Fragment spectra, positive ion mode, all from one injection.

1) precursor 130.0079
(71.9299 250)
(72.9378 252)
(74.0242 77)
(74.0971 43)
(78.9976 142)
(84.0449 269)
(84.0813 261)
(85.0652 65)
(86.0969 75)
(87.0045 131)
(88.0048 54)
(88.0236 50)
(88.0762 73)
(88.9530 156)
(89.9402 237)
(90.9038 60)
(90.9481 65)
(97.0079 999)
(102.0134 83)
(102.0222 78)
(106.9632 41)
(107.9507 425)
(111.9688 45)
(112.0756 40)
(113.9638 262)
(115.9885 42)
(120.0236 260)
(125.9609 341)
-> Unknown. Elutes at 120 s.

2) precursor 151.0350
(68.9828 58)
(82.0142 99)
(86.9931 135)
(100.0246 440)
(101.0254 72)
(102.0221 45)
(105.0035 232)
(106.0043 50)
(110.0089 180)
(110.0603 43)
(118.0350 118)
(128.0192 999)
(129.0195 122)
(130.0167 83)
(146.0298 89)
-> Reads as magnesium adduct ion (MgC5H7N2O2+). Elutes at 123 s.

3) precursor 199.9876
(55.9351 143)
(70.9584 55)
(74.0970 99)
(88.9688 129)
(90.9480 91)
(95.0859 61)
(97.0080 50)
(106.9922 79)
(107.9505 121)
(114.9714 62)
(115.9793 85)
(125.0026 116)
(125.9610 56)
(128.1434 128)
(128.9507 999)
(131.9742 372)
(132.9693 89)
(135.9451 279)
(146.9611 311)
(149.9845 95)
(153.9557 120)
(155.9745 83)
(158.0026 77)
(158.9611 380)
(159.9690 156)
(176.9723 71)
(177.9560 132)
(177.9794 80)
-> Reads as inorganic or metal-containing ion. Elutes at 124 s.

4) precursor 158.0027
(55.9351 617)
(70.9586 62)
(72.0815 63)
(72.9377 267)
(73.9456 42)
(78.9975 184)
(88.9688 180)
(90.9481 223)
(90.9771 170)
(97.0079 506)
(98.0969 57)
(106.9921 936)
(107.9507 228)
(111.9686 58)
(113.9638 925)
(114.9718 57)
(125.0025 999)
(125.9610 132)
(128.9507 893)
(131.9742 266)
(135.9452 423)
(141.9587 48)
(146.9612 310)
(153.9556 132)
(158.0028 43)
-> Reads as iron adduct ion (FeC5H10O2+). This scan alone may not settle the call. Elutes at 126 s.

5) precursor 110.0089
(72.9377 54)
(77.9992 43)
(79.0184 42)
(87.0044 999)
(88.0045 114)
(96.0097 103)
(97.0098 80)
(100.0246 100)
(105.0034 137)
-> Reads as magnesium adduct ion (MgC3H4NO2+). Elutes at 128 s.

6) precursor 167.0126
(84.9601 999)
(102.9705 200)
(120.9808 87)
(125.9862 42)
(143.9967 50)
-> Reads as inorganic or metal-containing ion. Elutes at 129 s.

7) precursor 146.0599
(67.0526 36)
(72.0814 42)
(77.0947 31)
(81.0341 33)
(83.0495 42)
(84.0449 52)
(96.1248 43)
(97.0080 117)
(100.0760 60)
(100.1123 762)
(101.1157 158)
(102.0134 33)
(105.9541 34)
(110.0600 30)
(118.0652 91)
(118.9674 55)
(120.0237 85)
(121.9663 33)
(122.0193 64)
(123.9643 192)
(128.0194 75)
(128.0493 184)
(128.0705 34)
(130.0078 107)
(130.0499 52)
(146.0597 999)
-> Ion formula probably C9H8NO+. Elutes at 130 s.

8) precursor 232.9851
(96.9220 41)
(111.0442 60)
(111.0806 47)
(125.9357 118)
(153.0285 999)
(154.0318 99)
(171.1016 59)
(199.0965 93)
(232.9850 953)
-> Losses from the precursor: SO3 to 153.0285. Elutes at 132 s.

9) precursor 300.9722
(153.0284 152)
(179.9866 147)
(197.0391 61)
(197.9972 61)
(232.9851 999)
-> Reads as inorganic or metal-containing ion. Elutes at 133 s.

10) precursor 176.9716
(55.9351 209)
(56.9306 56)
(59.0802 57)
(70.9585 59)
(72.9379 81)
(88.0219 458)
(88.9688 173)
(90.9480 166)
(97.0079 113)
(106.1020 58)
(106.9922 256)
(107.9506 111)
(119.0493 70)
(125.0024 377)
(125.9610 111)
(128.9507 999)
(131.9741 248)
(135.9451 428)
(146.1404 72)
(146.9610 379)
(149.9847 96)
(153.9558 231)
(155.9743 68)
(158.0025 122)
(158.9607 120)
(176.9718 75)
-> Reads as inorganic or metal-containing ion. Elutes at 133 s.

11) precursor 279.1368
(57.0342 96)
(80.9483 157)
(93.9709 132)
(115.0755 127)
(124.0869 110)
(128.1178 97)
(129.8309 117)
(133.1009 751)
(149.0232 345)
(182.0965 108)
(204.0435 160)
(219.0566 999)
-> Candidate ion formulas, none certain: C11H23N2O4S+ (score 0.37, explains 50%). Fragments with one fitting formula: 133.1009 C10H13+, 124.0869 C6H10N3+, 115.0755 C6H11O2+. Elutes at 133 s.

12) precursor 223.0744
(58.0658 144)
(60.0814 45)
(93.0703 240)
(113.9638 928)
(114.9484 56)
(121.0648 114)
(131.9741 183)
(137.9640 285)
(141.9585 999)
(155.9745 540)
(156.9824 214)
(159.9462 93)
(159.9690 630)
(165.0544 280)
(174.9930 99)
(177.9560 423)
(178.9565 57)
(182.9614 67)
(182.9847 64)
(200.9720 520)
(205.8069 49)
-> Fragments with one fitting formula: 121.0648 C8H9O+, 93.0703 C7H9+. Elutes at 135 s.

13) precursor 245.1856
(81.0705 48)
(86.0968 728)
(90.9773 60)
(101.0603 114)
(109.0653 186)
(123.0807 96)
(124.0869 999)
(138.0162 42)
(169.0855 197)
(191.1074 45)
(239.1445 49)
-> Ion formula probably C12H25N2O3+. Elutes at 138 s.

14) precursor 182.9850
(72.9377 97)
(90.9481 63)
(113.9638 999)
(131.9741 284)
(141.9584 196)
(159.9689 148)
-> Reads as inorganic or metal-containing ion. Elutes at 139 s.

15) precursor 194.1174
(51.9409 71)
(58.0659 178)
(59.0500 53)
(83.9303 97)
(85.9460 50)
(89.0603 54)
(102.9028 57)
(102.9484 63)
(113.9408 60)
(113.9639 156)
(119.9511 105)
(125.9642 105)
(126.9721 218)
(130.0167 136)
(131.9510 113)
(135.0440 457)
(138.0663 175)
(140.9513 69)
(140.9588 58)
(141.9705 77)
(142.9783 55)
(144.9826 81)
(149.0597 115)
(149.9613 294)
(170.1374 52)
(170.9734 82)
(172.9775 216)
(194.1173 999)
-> The ion is C11H16NO2+. This scan alone may not settle the call. Elutes at 140 s.

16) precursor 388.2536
(89.0601 999) C4H9O2+ (*CCOCCO)
(133.0858 686) C6H13O3+ (*CCOCCOCCO)
(134.0891 47)
(140.0681 41)
(177.1119 195) C8H17O4+ (*CCOCCOCCOCCO)
(371.2261 205)
(372.2313 42)
-> [M+NH4]+ of C16H34O9, probably Octaethylene glycol, OCCOCCOCCOCCOCCOCCOCCOCCO. Elutes at 142 s.
Structure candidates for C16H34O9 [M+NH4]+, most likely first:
Octaethylene glycol, OCCOCCOCCOCCOCCOCCOCCOCCO (89%)
other (11%)

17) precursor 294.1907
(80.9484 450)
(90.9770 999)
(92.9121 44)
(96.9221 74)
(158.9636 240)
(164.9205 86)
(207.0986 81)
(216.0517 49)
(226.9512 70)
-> Reads as inorganic or metal-containing ion. Elutes at 143 s.

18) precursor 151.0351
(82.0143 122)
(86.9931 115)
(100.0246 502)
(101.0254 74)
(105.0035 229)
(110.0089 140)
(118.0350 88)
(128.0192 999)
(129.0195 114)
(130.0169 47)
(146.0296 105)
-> Reads as magnesium adduct ion (MgC5H7N2O2+). Elutes at 144 s.

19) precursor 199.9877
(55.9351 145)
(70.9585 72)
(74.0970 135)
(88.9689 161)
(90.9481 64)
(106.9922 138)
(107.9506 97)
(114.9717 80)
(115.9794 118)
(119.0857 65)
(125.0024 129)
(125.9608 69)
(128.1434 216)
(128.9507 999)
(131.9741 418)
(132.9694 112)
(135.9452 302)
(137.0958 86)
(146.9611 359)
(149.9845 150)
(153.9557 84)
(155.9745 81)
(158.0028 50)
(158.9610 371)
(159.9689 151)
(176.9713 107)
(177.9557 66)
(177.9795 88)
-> Reads as inorganic or metal-containing ion. Elutes at 146 s.

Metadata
Species: Homo sapiens
Mass spectrometer: Q Exactive
Material: blood plasma
Study: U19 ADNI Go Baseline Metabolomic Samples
